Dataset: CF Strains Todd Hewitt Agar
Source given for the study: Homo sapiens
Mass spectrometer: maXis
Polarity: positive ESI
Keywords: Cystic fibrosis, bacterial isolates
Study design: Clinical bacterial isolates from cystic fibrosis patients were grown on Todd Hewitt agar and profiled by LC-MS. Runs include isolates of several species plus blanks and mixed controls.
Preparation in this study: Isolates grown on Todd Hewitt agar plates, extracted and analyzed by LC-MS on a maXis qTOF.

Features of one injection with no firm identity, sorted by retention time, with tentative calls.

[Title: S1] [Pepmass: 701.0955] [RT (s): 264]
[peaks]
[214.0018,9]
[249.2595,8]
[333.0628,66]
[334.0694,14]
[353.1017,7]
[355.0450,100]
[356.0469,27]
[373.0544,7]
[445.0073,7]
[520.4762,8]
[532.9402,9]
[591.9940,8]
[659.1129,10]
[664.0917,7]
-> Ranked ion formulas (unconfirmed): C29H26NaO19+, score 0.17.

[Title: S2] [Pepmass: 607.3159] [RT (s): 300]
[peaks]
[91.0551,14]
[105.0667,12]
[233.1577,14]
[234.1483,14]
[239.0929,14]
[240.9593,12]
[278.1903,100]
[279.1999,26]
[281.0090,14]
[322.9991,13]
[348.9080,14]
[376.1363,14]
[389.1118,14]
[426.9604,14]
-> No annotation.

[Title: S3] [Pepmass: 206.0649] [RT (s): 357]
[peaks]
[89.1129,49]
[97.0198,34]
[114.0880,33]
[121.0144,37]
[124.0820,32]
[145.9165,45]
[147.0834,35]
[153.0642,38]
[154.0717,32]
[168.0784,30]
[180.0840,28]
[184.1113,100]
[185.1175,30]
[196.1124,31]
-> Unknown.

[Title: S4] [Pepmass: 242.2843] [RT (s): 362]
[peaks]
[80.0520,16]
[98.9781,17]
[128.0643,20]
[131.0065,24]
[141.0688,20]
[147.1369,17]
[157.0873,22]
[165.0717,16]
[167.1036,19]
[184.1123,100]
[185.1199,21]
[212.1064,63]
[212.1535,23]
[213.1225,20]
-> Composition C16H36N+; not identified further. Some main peaks are unassigned, so the spectrum may be mixed.

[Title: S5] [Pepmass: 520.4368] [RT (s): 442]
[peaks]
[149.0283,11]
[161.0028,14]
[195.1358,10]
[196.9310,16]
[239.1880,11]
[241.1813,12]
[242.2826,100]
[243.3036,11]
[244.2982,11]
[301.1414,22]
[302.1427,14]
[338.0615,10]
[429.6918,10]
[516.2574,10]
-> Tentative composition C32H58NO4+. Some main peaks are unassigned, so the spectrum may be mixed.
